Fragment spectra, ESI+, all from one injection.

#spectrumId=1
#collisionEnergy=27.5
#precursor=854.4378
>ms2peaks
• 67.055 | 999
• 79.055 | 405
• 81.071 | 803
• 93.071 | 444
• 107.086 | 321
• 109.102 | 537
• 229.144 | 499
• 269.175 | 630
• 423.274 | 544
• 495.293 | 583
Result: Small ions: 109.102 C8H13+, 107.086 C8H11+, 93.071 C7H9+, 81.071 C6H9+, 79.055 C6H7+.

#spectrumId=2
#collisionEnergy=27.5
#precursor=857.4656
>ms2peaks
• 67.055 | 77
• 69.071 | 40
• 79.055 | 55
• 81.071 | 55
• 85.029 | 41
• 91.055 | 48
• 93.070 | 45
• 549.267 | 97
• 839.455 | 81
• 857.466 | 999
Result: Precursor loses H2O to 839.455. Small ions: 93.070 C7H9+, 91.055 C7H7+, 85.029 C4H5O2+, 81.071 C6H9+.

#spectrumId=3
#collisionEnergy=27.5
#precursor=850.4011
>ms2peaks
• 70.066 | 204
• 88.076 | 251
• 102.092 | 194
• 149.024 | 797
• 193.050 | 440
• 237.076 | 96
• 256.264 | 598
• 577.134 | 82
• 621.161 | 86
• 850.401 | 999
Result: Small ions: 102.092 C5H12NO+, 88.076 C4H10NO+.

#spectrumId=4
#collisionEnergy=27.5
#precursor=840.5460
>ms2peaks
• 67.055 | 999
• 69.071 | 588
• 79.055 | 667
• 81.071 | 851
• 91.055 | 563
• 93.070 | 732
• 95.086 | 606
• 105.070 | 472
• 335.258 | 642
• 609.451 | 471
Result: Small ions: 105.070 C8H9+, 95.086 C7H11+, 93.070 C7H9+, 91.055 C7H7+, 81.071 C6H9+, 79.055 C6H7+.

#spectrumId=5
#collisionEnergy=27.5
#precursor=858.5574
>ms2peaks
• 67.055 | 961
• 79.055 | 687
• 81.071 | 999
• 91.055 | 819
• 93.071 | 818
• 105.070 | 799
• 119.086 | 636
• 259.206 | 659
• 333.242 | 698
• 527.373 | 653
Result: Ion formula probably C45H80NO14+.
Peak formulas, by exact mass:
67.055: C5H7+
79.055: C6H7+
81.071: C6H9+
91.055: C7H7+
93.071: C7H9+
105.070: C8H9+
119.086: C9H11+
259.206: C18H27O+
333.242: C21H33O3+

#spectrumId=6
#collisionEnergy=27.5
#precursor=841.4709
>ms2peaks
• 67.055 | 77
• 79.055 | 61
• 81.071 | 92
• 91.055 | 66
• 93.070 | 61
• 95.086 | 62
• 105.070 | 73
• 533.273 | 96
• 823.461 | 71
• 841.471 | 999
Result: Precursor loses H2O to 823.461. Small ions: 105.070 C8H9+, 95.086 C7H11+, 93.070 C7H9+, 91.055 C7H7+, 81.071 C6H9+, 79.055 C6H7+.

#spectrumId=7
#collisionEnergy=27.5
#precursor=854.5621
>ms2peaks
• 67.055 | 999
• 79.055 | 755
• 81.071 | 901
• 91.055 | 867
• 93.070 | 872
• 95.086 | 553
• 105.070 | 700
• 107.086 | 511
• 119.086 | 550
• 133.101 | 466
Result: Small ions: 133.101 C10H13+, 119.086 C9H11+, 107.086 C8H11+, 105.070 C8H9+, 95.086 C7H11+, 93.070 C7H9+, 91.055 C7H7+, 81.071 C6H9+.

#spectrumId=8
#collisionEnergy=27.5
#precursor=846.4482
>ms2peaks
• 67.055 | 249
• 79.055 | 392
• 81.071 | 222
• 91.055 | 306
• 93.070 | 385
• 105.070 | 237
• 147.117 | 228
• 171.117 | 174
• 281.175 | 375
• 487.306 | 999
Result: Ion C41H68NO17+, likely [M+NH4]+ of C41H64O17; structure open.
Peak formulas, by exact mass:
67.055: C5H7+
79.055: C6H7+
81.071: C6H9+
91.055: C7H7+
93.070: C7H9+
105.070: C8H9+
147.117: C11H15+
171.117: C13H15+
281.175: C16H25O4+
487.306: C29H43O6+

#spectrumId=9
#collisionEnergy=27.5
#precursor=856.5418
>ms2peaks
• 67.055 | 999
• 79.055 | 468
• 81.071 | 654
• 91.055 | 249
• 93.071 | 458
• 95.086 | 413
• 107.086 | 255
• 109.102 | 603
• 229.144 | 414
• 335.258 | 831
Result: Small ions: 109.102 C8H13+, 107.086 C8H11+, 95.086 C7H11+, 93.071 C7H9+, 91.055 C7H7+, 81.071 C6H9+.

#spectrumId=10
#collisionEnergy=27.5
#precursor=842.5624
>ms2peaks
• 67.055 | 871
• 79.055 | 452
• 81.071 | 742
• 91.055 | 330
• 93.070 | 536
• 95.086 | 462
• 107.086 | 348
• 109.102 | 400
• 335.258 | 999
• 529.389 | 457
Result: Small ions: 109.102 C8H13+, 107.086 C8H11+, 95.086 C7H11+, 93.070 C7H9+, 91.055 C7H7+, 81.071 C6H9+, 79.055 C6H7+.

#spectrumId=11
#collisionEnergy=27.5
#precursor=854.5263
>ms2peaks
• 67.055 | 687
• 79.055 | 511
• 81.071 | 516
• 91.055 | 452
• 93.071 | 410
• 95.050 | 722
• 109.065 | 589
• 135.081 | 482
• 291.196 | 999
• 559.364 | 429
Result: Small ions: 135.081 C9H11O+, 109.065 C7H9O+, 95.050 C6H7O+, 93.071 C7H9+, 91.055 C7H7+, 81.071 C6H9+.

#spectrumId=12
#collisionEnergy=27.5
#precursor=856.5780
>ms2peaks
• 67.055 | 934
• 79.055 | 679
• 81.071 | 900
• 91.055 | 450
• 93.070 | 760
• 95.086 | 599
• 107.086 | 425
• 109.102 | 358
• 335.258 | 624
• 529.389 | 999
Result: Small ions: 109.102 C8H13+, 107.086 C8H11+, 95.086 C7H11+, 93.070 C7H9+, 91.055 C7H7+, 81.071 C6H9+.

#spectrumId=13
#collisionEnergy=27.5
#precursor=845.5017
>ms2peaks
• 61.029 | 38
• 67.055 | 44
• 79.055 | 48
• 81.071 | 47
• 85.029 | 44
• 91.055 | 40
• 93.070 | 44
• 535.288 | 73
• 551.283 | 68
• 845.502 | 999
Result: Small ions: 93.070 C7H9+, 91.055 C7H7+, 85.029 C4H5O2+, 79.055 C6H7+.

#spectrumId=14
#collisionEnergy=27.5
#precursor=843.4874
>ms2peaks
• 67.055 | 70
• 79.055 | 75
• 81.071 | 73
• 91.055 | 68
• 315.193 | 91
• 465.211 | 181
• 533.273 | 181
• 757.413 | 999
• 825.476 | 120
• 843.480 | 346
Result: Small ions: 91.055 C7H7+, 81.071 C6H9+, 79.055 C6H7+.

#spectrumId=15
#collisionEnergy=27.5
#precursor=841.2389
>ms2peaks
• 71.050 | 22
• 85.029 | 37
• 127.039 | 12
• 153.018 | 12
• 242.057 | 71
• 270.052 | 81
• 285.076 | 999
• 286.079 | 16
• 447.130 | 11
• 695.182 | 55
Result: Ion C37H45O22+, likely [M+H]+ of C37H44O22; structure open.
Peak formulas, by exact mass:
285.076: C16H13O5+
695.182: C31H35O18+

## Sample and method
Species named by the depositors: Robinia pseudoacacia
Mass spectrometer: Q Exactive
Title: Reference metabolome of Robinia pseudoacacia, several tissues, redundant spectra removed
